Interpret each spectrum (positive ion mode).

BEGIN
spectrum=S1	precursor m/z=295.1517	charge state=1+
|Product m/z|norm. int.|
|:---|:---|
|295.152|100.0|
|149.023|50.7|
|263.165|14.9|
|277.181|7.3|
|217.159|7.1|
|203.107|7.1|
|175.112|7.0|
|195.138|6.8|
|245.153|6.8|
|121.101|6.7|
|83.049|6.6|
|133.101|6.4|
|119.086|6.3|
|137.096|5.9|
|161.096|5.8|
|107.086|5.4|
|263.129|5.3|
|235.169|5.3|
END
The ion is C14H24NaO5+. Another ion of the same compound would help confirm this. RT 519 s.

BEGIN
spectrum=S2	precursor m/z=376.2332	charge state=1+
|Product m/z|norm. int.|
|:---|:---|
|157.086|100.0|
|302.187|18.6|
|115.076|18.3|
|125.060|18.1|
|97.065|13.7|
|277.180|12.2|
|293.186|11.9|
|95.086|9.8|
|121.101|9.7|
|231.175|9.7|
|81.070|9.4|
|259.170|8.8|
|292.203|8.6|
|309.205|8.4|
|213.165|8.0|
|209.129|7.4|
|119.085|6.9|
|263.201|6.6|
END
Tentative composition C18H34NO7+. Another ion of the same compound would help confirm this. RT 533 s.
Peak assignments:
81.070 C6H9+
95.086 C7H11+
97.065 C6H9O+
115.076 C6H11O2+
119.085 C9H11+
121.101 C9H13+
125.060 C7H9O2+
157.086 C8H13O3+
213.165 C16H21+
231.175 C16H23O+
259.170 C17H23O2+
263.201 C17H27O2+
277.180 C17H25O3+ loss of CH9NO4

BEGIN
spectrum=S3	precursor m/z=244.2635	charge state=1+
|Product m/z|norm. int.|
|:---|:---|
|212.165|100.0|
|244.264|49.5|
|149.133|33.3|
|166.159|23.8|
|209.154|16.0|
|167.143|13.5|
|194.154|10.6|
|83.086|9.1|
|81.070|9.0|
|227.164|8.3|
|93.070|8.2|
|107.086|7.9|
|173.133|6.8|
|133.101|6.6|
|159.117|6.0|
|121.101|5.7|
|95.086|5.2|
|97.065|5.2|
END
Tentative composition C15H34NO+. This spectrum alone may not be enough to confirm it. Much of the strong signal is not assigned to this ion. RT 472 s.

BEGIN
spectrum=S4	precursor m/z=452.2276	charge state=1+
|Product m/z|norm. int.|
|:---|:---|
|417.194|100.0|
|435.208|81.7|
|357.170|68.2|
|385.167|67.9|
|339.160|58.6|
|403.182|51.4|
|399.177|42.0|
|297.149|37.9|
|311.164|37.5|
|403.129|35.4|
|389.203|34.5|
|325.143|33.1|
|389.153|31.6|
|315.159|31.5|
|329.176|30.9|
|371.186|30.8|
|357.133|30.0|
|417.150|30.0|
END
No confident formula. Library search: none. RT 443 s.

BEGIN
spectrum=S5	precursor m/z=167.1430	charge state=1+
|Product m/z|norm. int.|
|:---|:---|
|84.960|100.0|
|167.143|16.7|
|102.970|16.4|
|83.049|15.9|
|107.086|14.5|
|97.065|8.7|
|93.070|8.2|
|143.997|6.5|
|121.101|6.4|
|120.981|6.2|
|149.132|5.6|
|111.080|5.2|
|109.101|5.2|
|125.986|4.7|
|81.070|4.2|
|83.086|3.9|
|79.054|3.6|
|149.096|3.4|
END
The ion is C11H19O+. Possibly formed in the source. Much of the strong signal is not assigned to this ion. RT 549 s.

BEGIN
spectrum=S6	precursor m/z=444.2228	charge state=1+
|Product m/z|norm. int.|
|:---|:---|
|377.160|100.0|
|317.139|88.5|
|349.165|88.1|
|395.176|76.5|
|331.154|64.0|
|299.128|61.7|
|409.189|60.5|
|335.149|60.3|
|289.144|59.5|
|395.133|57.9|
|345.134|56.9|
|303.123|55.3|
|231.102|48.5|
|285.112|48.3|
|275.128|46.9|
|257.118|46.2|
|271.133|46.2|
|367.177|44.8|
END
Likely formula C21H30O9 ([M+NH4]+, ion C21H34NO9+). RT 451 s.

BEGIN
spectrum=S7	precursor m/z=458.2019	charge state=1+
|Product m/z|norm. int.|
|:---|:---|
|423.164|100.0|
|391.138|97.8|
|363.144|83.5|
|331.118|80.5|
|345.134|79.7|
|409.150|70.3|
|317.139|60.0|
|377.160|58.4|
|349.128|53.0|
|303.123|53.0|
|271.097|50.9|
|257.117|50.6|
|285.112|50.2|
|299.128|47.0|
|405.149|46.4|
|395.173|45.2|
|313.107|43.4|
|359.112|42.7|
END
Likely formula C21H28O10 ([M+NH4]+, ion C21H32NO10+). RT 385 s.
Peak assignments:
299.128 C18H19O4+
313.107 C18H17O5+
317.139 C18H21O5+
331.118 C18H19O6+
345.134 C19H21O6+
349.128 C18H21O7+
359.112 C19H19O7+ loss of C2H13NO3
363.144 C19H23O7+ loss of C2H9NO3
377.160 C20H25O7+ loss of CH7NO3
409.150 C20H25O9+ loss of CH7NO

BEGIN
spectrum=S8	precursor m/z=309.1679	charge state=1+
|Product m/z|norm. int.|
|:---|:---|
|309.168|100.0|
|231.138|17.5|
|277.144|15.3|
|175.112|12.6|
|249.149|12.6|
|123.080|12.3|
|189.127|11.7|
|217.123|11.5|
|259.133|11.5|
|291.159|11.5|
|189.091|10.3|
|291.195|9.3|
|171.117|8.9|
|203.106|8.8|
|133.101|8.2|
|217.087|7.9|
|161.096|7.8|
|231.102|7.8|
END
Tentative composition C15H26NaO5+. Another ion of the same compound would help confirm this. RT 482 s.
Peak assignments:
123.080 C8H11O+
133.101 C10H13+
161.096 C11H13O+
171.117 C13H15+
175.112 C12H15O+
189.091 C12H13O2+
189.127 C13H17O+
203.106 C13H15O2+
217.123 C14H17O2+ loss of CH9NaO3
231.138 C15H19O2+ loss of H7NaO3
249.149 C15H21O3+ loss of H5NaO2
309.168 C15H26NaO5+ precursor

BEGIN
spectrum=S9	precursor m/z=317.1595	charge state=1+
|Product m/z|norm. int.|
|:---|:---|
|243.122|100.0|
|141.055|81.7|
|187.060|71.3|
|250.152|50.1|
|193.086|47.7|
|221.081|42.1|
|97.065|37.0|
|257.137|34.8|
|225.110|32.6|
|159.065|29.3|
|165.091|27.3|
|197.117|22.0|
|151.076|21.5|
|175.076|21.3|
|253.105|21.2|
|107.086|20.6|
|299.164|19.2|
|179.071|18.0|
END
Tentative composition C15H25O7+. RT 452 s.
Peak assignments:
97.065 C6H9O+
107.086 C8H11+
141.055 C7H9O3+
151.076 C9H11O2+
159.065 C7H11O4+
165.091 C10H13O2+
187.060 C8H11O5+
197.117 C11H17O3+
221.081 C12H13O4+ loss of C3H12O3
243.122 C12H19O5+ loss of C3H6O2

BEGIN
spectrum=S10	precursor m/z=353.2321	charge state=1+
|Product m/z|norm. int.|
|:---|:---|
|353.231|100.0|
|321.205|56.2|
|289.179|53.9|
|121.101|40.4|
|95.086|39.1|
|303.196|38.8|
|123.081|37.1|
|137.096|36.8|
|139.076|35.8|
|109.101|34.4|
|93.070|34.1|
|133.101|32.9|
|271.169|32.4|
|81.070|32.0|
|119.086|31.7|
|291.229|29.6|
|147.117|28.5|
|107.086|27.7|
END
Likely formula C20H32O5 ([M+H]+, ion C20H33O5+). RT 579 s.
Peak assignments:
81.070 C6H9+
93.070 C7H9+
95.086 C7H11+
107.086 C8H11+
109.101 C8H13+
119.086 C9H11+
121.101 C9H13+
123.081 C8H11O+
133.101 C10H13+
137.096 C9H13O+
139.076 C8H11O2+
147.117 C11H15+
271.169 C18H23O2+ loss of C2H10O3
303.196 C19H27O3+ loss of CH6O2
353.231 C20H33O5+ precursor

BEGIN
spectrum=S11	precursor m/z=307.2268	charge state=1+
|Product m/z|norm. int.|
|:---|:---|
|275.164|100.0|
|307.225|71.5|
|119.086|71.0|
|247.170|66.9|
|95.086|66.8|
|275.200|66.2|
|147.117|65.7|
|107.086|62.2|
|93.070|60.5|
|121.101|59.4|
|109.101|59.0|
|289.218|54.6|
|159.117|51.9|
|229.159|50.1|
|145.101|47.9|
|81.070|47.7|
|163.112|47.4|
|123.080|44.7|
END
The ion is C19H31O3+. RT 578 s.
Peak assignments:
81.070 C6H9+
93.070 C7H9+
95.086 C7H11+
107.086 C8H11+
109.101 C8H13+
119.086 C9H11+
121.101 C9H13+
123.080 C8H11O+
145.101 C11H13+
147.117 C11H15+
159.117 C12H15+
163.112 C11H15O+
229.159 C16H21O+ loss of C3H10O2
247.170 C16H23O2+ loss of C3H8O
275.200 C18H27O2+ loss of CH4O
307.225 C19H31O3+ precursor

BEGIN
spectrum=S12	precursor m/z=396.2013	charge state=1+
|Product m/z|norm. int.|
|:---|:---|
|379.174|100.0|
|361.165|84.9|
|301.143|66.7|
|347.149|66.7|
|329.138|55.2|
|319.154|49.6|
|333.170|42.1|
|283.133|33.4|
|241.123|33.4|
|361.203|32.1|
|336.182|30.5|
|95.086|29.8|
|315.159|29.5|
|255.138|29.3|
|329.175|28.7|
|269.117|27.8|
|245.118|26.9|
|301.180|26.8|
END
The ion is C20H30NO7+. RT 466 s.
Peak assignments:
95.086 C7H11+
245.118 C15H17O3+
255.138 C17H19O2+
269.117 C17H17O3+
283.133 C18H19O3+
301.143 C18H21O4+ loss of C2H9NO3
301.180 C19H25O3+ loss of CH5NO4
315.159 C19H23O4+ loss of CH7NO3
319.154 C18H23O5+ loss of C2H7NO2
329.138 C19H21O5+ loss of CH9NO2
333.170 C19H25O5+ loss of CH5NO2
336.182 C18H26NO5+ loss of C2H4O2
347.149 C19H23O6+ loss of CH7NO
361.165 C20H25O6+ loss of H2O + NH3

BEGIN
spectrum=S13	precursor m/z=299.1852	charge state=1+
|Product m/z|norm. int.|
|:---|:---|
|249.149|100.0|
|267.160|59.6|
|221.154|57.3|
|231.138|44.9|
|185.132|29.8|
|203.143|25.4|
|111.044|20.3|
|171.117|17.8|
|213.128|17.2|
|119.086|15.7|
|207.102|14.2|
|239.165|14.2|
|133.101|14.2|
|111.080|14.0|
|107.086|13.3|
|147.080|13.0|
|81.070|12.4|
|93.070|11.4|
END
Likely formula C16H26O5 ([M+H]+, ion C16H27O5+). RT 503 s.
Peak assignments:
81.070 C6H9+
93.070 C7H9+
107.086 C8H11+
111.044 C6H7O2+
111.080 C7H11O+
119.086 C9H11+
133.101 C10H13+
147.080 C10H11O+
171.117 C13H15+
185.132 C14H17+
203.143 C14H19O+ loss of C2H8O4
213.128 C15H17O+ loss of CH10O4
221.154 C14H21O2+ loss of C2H6O3
231.138 C15H19O2+ loss of CH8O3
239.165 C14H23O3+ loss of C2H4O2
249.149 C15H21O3+ loss of CH6O2
267.160 C15H23O4+ loss of CH4O

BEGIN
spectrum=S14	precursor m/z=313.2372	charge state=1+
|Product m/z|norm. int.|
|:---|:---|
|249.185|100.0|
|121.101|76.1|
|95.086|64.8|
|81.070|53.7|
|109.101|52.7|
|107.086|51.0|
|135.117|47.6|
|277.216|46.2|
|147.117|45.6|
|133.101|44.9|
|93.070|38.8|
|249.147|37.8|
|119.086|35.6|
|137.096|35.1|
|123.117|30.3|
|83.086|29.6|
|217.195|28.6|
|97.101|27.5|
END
Tentatively dimethyl (E)-hexadec-7-enedioate, COC(=O)CCCCCC=CCCCCCCCC(=O)OC or a related isomer (C18H32O4, [M+H]+). RT 580 s.
Peak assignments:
81.070 C6H9+
83.086 C6H11+
93.070 C7H9+
95.086 C7H11+
97.101 C7H13+
107.086 C8H11+
109.101 C8H13+
119.086 C9H11+
121.101 C9H13+
123.117 C9H15+
133.101 C10H13+
135.117 C10H15+
137.096 C9H13O+
147.117 C11H15+
217.195 C16H25+ loss of C2H8O4
249.185 C16H25O2+ loss of C2H8O2
277.216 C18H29O2+ loss of 2 H2O
Possible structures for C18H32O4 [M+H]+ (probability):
dimethyl (E)-hexadec-7-enedioate, COC(=O)CCCCCC=CCCCCCCCC(=O)OC, p=35%
not listed, p=65%

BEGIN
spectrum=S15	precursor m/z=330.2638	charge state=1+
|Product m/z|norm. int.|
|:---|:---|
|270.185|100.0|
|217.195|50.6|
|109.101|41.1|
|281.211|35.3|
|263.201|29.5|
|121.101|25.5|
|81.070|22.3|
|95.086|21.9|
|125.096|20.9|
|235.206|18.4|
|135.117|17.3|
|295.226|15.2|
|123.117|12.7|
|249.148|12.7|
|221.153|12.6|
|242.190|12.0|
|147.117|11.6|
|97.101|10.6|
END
Likely formula C18H32O4 ([M+NH4]+, ion C18H36NO4+). RT 581 s.
Peak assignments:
81.070 C6H9+
95.086 C7H11+
97.101 C7H13+
109.101 C8H13+
121.101 C9H13+
123.117 C9H15+
125.096 C8H13O+
135.117 C10H15+
147.117 C11H15+
217.195 C16H25+
235.206 C16H27O+ loss of C2H9NO3
242.190 C17H24N+ loss of CH12O4
263.201 C17H27O2+ loss of CH9NO2
281.211 C17H29O3+ loss of CH7NO

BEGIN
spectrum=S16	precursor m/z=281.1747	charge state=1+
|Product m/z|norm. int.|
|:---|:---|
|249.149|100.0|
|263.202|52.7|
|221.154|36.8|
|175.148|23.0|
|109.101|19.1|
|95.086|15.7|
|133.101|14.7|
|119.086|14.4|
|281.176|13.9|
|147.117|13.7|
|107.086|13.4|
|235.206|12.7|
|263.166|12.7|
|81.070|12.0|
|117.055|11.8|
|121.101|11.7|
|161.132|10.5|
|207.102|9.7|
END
Likely formula C16H24O4 ([M+H]+, ion C16H25O4+). Likely class: Prenol lipids. RT 557 s.
Peak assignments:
81.070 C6H9+
95.086 C7H11+
107.086 C8H11+
109.101 C8H13+
117.055 C5H9O3+
119.086 C9H11+
121.101 C9H13+
133.101 C10H13+
147.117 C11H15+
161.132 C12H17+
175.148 C13H19+
207.102 C12H15O3+ loss of C4H10O
221.154 C14H21O2+ loss of C2H4O2
249.149 C15H21O3+ loss of CH4O
281.176 C16H25O4+ precursor

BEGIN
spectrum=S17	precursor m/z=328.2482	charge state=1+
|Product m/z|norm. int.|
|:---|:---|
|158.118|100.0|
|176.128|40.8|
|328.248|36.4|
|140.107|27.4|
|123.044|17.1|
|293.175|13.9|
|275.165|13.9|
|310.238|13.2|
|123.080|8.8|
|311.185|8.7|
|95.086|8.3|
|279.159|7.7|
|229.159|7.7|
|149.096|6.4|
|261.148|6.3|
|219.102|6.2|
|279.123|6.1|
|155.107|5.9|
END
Likely CC(C)CC1NC(=O)CCCCCCCC(C)OC(=O)CC1O or a close isomer (C18H33NO4, [M+H]+). RT 513 s.
Peak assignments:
95.086 C7H11+
123.044 C7H7O2+
123.080 C8H11O+
140.107 C8H14NO+
149.096 C10H13O+
155.107 C9H15O2+
158.118 C8H16NO2+
176.128 C8H18NO3+
229.159 C16H21O+ loss of C2H13NO3
310.238 C18H32NO3+ loss of H2O
328.248 C18H34NO4+ precursor

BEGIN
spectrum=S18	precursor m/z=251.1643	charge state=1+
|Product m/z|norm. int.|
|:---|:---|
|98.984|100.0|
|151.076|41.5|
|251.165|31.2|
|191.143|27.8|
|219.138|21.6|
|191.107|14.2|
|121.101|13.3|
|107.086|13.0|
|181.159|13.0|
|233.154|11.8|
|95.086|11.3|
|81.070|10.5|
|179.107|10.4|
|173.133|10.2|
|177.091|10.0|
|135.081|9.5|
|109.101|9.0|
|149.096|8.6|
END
Likely formula C15H22O3 ([M+H]+, ion C15H23O3+). RT 528 s.
Peak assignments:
81.070 C6H9+
95.086 C7H11+
107.086 C8H11+
109.101 C8H13+
121.101 C9H13+
135.081 C9H11O+
149.096 C10H13O+
151.076 C9H11O2+
173.133 C13H17+ loss of C2H6O3
177.091 C11H13O2+ loss of C4H10O
179.107 C11H15O2+ loss of C4H8O
181.159 C12H21O+ loss of C3H2O2
191.107 C12H15O2+ loss of C3H8O
191.143 C13H19O+ loss of C2H4O2
219.138 C14H19O2+ loss of CH4O
233.154 C15H21O2+ loss of H2O
251.165 C15H23O3+ precursor

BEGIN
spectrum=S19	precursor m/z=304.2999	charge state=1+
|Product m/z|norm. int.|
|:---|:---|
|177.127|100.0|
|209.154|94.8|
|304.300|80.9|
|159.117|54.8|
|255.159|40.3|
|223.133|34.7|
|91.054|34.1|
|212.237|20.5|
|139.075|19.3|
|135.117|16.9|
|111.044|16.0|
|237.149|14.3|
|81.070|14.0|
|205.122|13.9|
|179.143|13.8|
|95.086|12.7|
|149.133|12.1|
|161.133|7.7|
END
The ion is C21H38N+. Much of the strong signal is not assigned to this ion. RT 524 s.

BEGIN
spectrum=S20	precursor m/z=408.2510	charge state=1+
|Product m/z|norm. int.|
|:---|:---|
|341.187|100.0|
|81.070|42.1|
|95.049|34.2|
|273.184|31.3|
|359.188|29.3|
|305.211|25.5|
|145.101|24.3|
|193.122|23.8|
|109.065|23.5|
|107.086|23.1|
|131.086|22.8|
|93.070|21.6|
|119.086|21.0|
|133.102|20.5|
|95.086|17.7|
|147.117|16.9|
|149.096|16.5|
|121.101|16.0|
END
Tentative composition C20H39ClNO5+. RT 581 s.
Peak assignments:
81.070 C6H9+
93.070 C7H9+
95.049 C6H7O+
95.086 C7H11+
107.086 C8H11+
109.065 C7H9O+
119.086 C9H11+
121.101 C9H13+
131.086 C10H11+
133.102 C10H13+
145.101 C11H13+
147.117 C11H15+
149.096 C10H13O+
193.122 C12H17O2+
341.187 C19H30ClO3+ loss of CH9NO2

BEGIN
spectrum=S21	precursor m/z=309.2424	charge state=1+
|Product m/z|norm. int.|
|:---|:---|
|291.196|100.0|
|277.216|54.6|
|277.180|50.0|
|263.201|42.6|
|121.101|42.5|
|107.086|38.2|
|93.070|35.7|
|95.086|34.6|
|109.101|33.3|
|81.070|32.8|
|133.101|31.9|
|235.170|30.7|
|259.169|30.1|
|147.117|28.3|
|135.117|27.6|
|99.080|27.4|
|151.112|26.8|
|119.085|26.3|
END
The ion is C19H33O3+. Likely class: Fatty Acyls. RT 561 s.
Peak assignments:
81.070 C6H9+
93.070 C7H9+
95.086 C7H11+
99.080 C6H11O+
107.086 C8H11+
109.101 C8H13+
119.085 C9H11+
121.101 C9H13+
133.101 C10H13+
135.117 C10H15+
147.117 C11H15+
151.112 C10H15O+
235.170 C15H23O2+ loss of C4H10O
263.201 C17H27O2+ loss of C2H6O
277.216 C18H29O2+ loss of CH4O

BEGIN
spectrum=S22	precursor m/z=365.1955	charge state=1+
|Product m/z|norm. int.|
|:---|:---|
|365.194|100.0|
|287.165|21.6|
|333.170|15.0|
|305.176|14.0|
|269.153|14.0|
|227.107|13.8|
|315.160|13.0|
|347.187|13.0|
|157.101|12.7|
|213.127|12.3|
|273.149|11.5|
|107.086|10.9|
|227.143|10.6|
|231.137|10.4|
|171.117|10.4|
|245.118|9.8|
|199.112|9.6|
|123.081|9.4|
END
Likely formula C20H28O6 ([M+H]+, ion C20H29O6+). RT 505 s.
Peak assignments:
107.086 C8H11+
123.081 C8H11O+
157.101 C12H13+
171.117 C13H15+
199.112 C14H15O+
213.127 C15H17O+
227.143 C16H19O+
245.118 C15H17O3+
269.153 C18H21O2+ loss of C2H8O4
273.149 C17H21O3+ loss of C3H8O3
287.165 C18H23O3+ loss of C2H6O3
305.176 C18H25O4+ loss of C2H4O2
315.160 C19H23O4+ loss of CH6O2
333.170 C19H25O5+ loss of CH4O
365.194 C20H29O6+ precursor

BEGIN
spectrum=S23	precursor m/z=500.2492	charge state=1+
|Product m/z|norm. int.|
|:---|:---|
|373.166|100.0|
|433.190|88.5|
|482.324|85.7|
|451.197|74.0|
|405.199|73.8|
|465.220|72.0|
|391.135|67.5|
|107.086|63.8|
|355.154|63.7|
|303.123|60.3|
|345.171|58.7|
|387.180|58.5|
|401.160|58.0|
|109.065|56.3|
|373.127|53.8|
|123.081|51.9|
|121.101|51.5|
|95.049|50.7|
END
Tentative composition C24H38NO10+. RT 473 s.
Peak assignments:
95.049 C6H7O+
107.086 C8H11+
109.065 C7H9O+
121.101 C9H13+
123.081 C8H11O+
355.154 C21H23O5+
373.166 C21H25O6+
387.180 C22H27O6+
401.160 C22H25O7+ loss of C2H13NO3
405.199 C18H31NO9+•
451.197 C23H31O9+ loss of CH7NO

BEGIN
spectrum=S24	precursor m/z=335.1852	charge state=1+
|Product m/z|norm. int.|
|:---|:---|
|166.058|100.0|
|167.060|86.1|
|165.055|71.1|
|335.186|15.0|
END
Tentative composition C19H27O5+. Another ion of the same compound would help confirm this. Much of the strong signal is not assigned to this ion. RT 551 s.

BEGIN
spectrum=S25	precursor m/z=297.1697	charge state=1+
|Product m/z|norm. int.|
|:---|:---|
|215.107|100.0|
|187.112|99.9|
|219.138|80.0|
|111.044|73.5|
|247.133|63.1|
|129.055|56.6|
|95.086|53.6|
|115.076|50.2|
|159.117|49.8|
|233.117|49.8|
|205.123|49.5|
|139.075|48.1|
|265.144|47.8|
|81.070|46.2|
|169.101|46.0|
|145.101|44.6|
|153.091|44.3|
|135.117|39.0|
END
Likely formula C16H24O5 ([M+H]+, ion C16H25O5+). RT 532 s.
Peak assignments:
81.070 C6H9+
95.086 C7H11+
111.044 C6H7O2+
115.076 C6H11O2+
129.055 C6H9O3+
135.117 C10H15+
139.075 C8H11O2+
145.101 C11H13+
153.091 C9H13O2+
159.117 C12H15+
169.101 C13H13+
187.112 C13H15O+
205.123 C13H17O2+ loss of C3H8O3
215.107 C14H15O2+ loss of C2H10O3
219.138 C14H19O2+ loss of C2H6O3
233.117 C14H17O3+ loss of C2H8O2
247.133 C15H19O3+ loss of CH6O2
265.144 C15H21O4+ loss of CH4O

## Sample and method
Mass spectrometer: Q Exactive
Preparation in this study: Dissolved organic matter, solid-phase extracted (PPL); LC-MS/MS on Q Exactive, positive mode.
Sample metadata: material: dissolved organic matter; method: Q Exactive, positive mode, MS2
Data set: DOM Interlab-LCMS Lab1
MassIVE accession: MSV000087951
